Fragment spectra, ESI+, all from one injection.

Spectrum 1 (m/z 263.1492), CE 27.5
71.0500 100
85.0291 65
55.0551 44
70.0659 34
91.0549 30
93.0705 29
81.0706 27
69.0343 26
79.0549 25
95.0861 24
By mass alone: 95.0861 C7H11+, 85.0291 C4H5O2+, 81.0706 C6H9+, 70.0659 C4H8N+, 69.0343 C4H5O+. Possible markers: 70.0659 (proline immonium).

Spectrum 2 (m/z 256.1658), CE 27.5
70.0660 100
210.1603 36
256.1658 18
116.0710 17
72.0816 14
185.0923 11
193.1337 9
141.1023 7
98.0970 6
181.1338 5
Likely formula C12H21N3O3 ([M+H]+, ion C12H22N3O3+).
Fragment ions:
  256.1658: C12H22N3O3+ precursor
  210.1603: C11H20N3O+ (loss of CH2O2)
  193.1337: C11H17N2O+ (loss of CH5NO2)
  185.0923: C8H13N2O3+ (loss of C4H9N)
  181.1338: C10H17N2O+ (loss of C2H5NO2)
  141.1023: C7H13N2O+
  116.0710: C5H10NO2+
  98.0970: C6H12N+
  72.0816: C4H10N+
  70.0660: C4H8N+

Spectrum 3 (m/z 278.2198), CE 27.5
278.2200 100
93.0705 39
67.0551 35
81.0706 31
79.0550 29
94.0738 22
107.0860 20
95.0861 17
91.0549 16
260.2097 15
Losses from the precursor: H2O to 260.2097. By mass alone: 95.0861 C7H11+, 81.0706 C6H9+.

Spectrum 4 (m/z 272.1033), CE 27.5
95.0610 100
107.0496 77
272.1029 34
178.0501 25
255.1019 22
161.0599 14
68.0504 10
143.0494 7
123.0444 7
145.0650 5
Likely formula C14H13N3O3 ([M+H]+, ion C14H14N3O3+).
Fragment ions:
  272.1029: C14H14N3O3+ precursor
  255.1019: C14H13N3O2+•
  178.0501: C9H8NO3+ (loss of C5H6N2)
  161.0599: C10H9O2+
  145.0650: C10H9O+
  143.0494: C10H7O+
  123.0444: C7H7O2+
  107.0496: C7H7O+
  95.0610: C5H7N2+
  68.0504: C4H6N+

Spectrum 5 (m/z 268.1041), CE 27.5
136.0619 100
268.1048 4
[M+H]+ of C10H13N5O4; a weak lead is Adenosine, Nc1ncnc2c1ncn2C1OC(CO)C(O)C1O or something close to it.
Chance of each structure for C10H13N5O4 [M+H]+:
  Adenosine, Nc1ncnc2c1ncn2C1OC(CO)C(O)C1O 0.30
  2-(hydroxymethyl)-5-(2-imino-1H-purin-9-yl)oxolane-3,4-diol, N=c1nc2c(c[nH]1)ncn2C1OC(CO)C(O)C1O 0.06
  other 0.64
Fragment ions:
  268.1048: C10H14N5O4+ precursor
  136.0619: C5H6N5+

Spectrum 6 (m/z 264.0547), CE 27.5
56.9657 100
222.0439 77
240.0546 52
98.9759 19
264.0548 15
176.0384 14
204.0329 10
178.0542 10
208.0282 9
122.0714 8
Reads as calcium adduct ion (CaC11H14NO4+).

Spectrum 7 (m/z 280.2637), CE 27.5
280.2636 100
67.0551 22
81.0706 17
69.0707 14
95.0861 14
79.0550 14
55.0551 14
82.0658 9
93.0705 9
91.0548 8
Tentatively the lipid SPB 18:2;O2 (C18H35NO2, [M+H-H2O]+).
Fragment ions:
  280.2636: C18H34NO+ precursor
  95.0861: C7H11+
  93.0705: C7H9+
  91.0548: C7H7+
  82.0658: C5H8N+
  81.0706: C6H9+
  79.0550: C6H7+
  69.0707: C5H9+
  67.0551: C5H7+
  55.0551: C4H7+

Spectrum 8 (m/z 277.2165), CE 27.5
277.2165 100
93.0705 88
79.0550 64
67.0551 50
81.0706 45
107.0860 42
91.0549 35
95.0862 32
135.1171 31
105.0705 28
Tentatively the lipid FA 18:3;O (C18H30O3, [M+H-H2O]+).
Fragment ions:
  277.2165: C18H29O2+ precursor
  135.1171: C10H15+
  107.0860: C8H11+
  105.0705: C8H9+
  95.0862: C7H11+
  93.0705: C7H9+
  91.0549: C7H7+
  81.0706: C6H9+
  79.0550: C6H7+
  67.0551: C5H7+

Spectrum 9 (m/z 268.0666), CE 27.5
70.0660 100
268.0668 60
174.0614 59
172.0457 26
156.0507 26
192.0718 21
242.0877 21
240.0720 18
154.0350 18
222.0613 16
Losses from the precursor: CO to 240.0720, CH2O2 to 222.0613.

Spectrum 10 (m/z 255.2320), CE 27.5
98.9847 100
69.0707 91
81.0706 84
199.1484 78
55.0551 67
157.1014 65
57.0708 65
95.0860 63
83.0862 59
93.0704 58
Composition C16H31O2+; not identified further.
Fragment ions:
  95.0860: C7H11+
  93.0704: C7H9+
  83.0862: C6H11+
  81.0706: C6H9+
  69.0707: C5H9+
  57.0708: C4H9+
  55.0551: C4H7+

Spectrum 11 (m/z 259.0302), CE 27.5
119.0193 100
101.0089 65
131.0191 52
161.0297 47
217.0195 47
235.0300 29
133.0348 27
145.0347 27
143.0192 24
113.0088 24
Losses from the precursor: C2H2O to 217.0195.

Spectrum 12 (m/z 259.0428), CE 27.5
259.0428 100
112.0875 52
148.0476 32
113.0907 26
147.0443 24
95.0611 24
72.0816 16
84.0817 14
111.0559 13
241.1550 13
By mass alone: 111.0559 C5H7N2O+, 95.0611 C5H7N2+.

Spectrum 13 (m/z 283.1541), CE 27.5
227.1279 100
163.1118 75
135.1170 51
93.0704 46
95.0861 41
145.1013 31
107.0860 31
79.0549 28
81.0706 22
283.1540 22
Likely formula C15H22O5 ([M+H]+, ion C15H23O5+).
Fragment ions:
  283.1540: C15H23O5+ precursor
  227.1279: C12H19O4+ (loss of C3H4O)
  163.1118: C11H15O+
  145.1013: C11H13+
  135.1170: C10H15+
  107.0860: C8H11+
  95.0861: C7H11+
  93.0704: C7H9+
  81.0706: C6H9+
  79.0549: C6H7+

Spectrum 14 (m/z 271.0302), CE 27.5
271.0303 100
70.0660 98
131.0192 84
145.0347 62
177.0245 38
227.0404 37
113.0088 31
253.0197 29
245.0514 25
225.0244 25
Losses from the precursor: H2O to 253.0197, CO2 to 227.0404, CH2O2 to 225.0244.

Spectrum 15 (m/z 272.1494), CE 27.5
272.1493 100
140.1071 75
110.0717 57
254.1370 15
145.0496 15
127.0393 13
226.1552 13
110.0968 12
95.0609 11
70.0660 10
Tentative composition C13H22NO5+.
Fragment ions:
  272.1493: C13H22NO5+ precursor
  145.0496: C6H9O4+
  140.1071: C8H14NO+
  127.0393: C6H7O3+
  110.0968: C7H12N+
  70.0660: C4H8N+

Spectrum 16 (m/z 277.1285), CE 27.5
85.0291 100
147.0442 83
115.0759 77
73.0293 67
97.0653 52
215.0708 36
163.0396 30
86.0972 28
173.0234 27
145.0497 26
Losses from the precursor: C6H10O5 to 115.0759, C6H12O6 to 97.0653. By mass alone: 115.0759 C6H11O2+, 97.0653 C6H9O+, 86.0972 C5H12N+, 85.0291 C4H5O2+. Possible markers: 86.0972 (leucine or isoleucine immonium).

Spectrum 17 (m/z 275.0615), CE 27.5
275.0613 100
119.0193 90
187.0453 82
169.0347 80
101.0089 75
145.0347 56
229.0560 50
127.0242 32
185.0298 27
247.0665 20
Losses from the precursor: CO to 247.0665, CH2O2 to 229.0560.

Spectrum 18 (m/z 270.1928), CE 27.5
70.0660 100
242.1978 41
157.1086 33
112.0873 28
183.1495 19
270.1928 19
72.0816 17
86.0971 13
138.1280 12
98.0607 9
[M+H-H2O]+ of C12H25N5O3; a weak lead is CCC(C)C(NC(=O)C(N)CCCN=C(N)N)C(=O)O or something close to it. Class: Carboxylic acids and derivatives.
Fragment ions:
  270.1928: C12H24N5O2+ precursor
  242.1978: C11H24N5O+ (loss of CO)
  183.1495: C10H19N2O+ (loss of C2H5N3O)
  157.1086: C6H13N4O+
  138.1280: C9H16N+
  112.0873: C5H10N3+
  98.0607: C5H8NO+
  86.0971: C5H12N+
  72.0816: C4H10N+
  70.0660: C4H8N+

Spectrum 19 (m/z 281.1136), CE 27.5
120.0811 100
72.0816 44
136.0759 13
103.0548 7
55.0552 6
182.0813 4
[M+H]+ of C13H16N2O5; probably H-phe-asp-oh, NC(Cc1ccccc1)C(=O)NC(CC(=O)O)C(=O)O or a near isomer. Class: Carboxylic acids and derivatives.
Chance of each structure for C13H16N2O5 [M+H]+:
  H-phe-asp-oh, NC(Cc1ccccc1)C(=O)NC(CC(=O)O)C(=O)O 0.77
  other 0.23
Fragment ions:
  182.0813: C9H12NO3+ (loss of C4H5NO2)
  136.0759: C8H10NO+
  120.0811: C8H10N+
  103.0548: C8H7+
  72.0816: C4H10N+
  55.0552: C4H7+

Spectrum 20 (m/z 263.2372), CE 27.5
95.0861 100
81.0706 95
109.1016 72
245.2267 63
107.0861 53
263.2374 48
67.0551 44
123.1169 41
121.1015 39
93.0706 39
Composition C18H31O+; not identified further. Class: Fatty Acyls.
Fragment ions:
  263.2374: C18H31O+ precursor
  245.2267: C18H29+ (loss of H2O)
  123.1169: C9H15+
  121.1015: C9H13+
  109.1016: C8H13+
  107.0861: C8H11+
  95.0861: C7H11+
  93.0706: C7H9+
  81.0706: C6H9+
  67.0551: C5H7+

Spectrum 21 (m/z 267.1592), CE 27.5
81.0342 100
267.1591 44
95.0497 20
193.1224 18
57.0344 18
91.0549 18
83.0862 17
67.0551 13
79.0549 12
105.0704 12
Likely formula C15H22O4 ([M+H]+, ion C15H23O4+).
Chance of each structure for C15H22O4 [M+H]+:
  O=C(CCCCCCCc1ccco1)OCC1CO1 (in silico) 0.14
  other 0.86
Fragment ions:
  267.1591: C15H23O4+ precursor
  193.1224: C12H17O2+ (loss of C3H6O2)
  105.0704: C8H9+
  95.0497: C6H7O+
  91.0549: C7H7+
  83.0862: C6H11+
  81.0342: C5H5O+
  79.0549: C6H7+
  67.0551: C5H7+
  57.0344: C3H5O+

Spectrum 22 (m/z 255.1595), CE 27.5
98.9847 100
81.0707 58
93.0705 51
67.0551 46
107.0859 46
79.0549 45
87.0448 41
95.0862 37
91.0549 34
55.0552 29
By mass alone: 107.0859 C8H11+, 95.0862 C7H11+, 93.0705 C7H9+, 91.0549 C7H7+, 87.0448 C4H7O2+, 81.0707 C6H9+, 79.0549 C6H7+. Possible markers: 91.0549 (benzyl or tropylium).

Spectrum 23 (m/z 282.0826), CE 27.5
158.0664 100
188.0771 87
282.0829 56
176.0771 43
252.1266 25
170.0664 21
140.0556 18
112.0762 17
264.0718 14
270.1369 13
Losses from the precursor: H2O to 264.0718.

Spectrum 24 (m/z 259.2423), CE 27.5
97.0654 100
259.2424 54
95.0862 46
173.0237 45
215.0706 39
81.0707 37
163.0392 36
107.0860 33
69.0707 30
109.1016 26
Composition C19H31+; not identified further.
Fragment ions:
  259.2424: C19H31+ precursor
  109.1016: C8H13+
  107.0860: C8H11+
  95.0862: C7H11+
  81.0707: C6H9+
  69.0707: C5H9+

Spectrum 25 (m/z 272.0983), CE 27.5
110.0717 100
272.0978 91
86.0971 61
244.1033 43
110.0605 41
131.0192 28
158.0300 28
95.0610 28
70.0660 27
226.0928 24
Losses from the precursor: CO to 244.1033, CH2O2 to 226.0928. By mass alone: 110.0717 C5H8N3+. Possible markers: 110.0717 (histidine immonium).

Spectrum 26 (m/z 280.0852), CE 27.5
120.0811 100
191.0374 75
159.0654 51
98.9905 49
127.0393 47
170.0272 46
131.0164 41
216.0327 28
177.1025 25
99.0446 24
Tentative composition C10H18NO6S+.
Fragment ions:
  216.0327: C8H10NO4S+ (loss of C2H8O2)
  191.0374: C7H11O4S+ (loss of C3H7NO2)
  170.0272: C7H8NO2S+
  159.0654: C7H11O4+
  131.0164: C5H7O2S+
  127.0393: C6H7O3+
  120.0811: C8H10N+
  99.0446: C5H7O2+
  98.9905: C4H3OS+

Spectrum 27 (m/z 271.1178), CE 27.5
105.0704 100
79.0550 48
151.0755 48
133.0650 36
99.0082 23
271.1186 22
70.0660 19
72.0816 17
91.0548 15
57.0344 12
Losses from the precursor: C6H12O6 to 91.0548. By mass alone: 105.0704 C8H9+, 99.0082 C4H3O3+, 91.0548 C7H7+, 79.0550 C6H7+, 72.0816 C4H10N+. Possible markers: 91.0548 (benzyl or tropylium).

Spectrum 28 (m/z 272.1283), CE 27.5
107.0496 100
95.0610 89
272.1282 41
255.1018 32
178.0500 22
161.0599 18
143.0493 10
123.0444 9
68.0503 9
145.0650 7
Likely Higenamine, Oc1ccc(CC2NCCc3cc(O)c(O)cc32)cc1 (C16H17NO3, [M+H]+).
Chance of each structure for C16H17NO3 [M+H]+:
  Higenamine, Oc1ccc(CC2NCCc3cc(O)c(O)cc32)cc1 0.78
  Oc1ccc2c(c1)C(Cc1ccc(O)c(O)c1)NCC2 0.04
  other 0.18
Fragment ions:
  272.1282: C16H18NO3+ precursor
  255.1018: C16H15O3+ (loss of NH3)
  178.0500: C9H8NO3+ (loss of C7H10)
  161.0599: C10H9O2+
  145.0650: C10H9O+
  143.0493: C10H7O+
  123.0444: C7H7O2+
  107.0496: C7H7O+ hydroxybenzyl
  68.0503: C4H6N+

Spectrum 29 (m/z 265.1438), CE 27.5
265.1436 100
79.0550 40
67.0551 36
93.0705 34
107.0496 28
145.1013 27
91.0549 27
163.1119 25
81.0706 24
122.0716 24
By mass alone: 163.1119 C11H15O+, 145.1013 C11H13+, 122.0716 C6H8N3+, 107.0496 C7H7O+, 93.0705 C7H9+, 91.0549 C7H7+, 81.0706 C6H9+, 79.0550 C6H7+. Possible markers: 91.0549 (benzyl or tropylium).

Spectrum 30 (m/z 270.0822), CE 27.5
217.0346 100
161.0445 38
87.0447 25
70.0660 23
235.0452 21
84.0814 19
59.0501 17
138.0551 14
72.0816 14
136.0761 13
Losses from the precursor: H2O + NH3 to 235.0452.

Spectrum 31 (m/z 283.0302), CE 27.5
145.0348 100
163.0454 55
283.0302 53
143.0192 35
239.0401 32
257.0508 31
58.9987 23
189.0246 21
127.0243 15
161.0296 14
Losses from the precursor: CO2 to 239.0401.

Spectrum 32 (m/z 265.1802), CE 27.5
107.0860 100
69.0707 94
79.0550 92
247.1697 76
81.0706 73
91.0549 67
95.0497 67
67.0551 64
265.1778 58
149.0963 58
Losses from the precursor: H2O to 247.1697. By mass alone: 149.0963 C10H13O+, 107.0860 C8H11+, 95.0497 C6H7O+, 91.0549 C7H7+, 81.0706 C6H9+, 79.0550 C6H7+. Possible markers: 91.0549 (benzyl or tropylium).

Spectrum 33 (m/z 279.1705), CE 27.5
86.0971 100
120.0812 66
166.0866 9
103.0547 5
[M+H]+ of C15H22N2O3; a weak lead is H-Leu-Phe-OH, CC(C)CC(N)C(=O)NC(Cc1ccccc1)C(=O)O or something close to it. Class: Carboxylic acids and derivatives.
Chance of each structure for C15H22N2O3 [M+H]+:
  H-Leu-Phe-OH, CC(C)CC(N)C(=O)NC(Cc1ccccc1)C(=O)O 0.53
  H-Ile-Phe, CCC(C)C(N)C(=O)NC(Cc1ccccc1)C(=O)O 0.06
  other 0.41
Fragment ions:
  166.0866: C9H12NO2+
  120.0812: C8H10N+
  103.0547: C8H7+
  86.0971: C5H12N+

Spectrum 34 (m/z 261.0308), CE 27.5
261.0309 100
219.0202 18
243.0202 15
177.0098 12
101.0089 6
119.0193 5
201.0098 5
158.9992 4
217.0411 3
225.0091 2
Ranked ion formulas (unconfirmed): C10H10N2NaO3S+ (72% of fragment height); C5H14N2O6PS+ (59% of fragment height). Losses from the precursor: H2O to 243.0202, C2H2O to 219.0202, CO2 to 217.0411, C2H4O2 to 201.0098.

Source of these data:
Study organism: Lycium chinense
MS platform: Q Exactive
Project: Reference metabolome of Lycium chinense, several tissues, redundant spectra removed
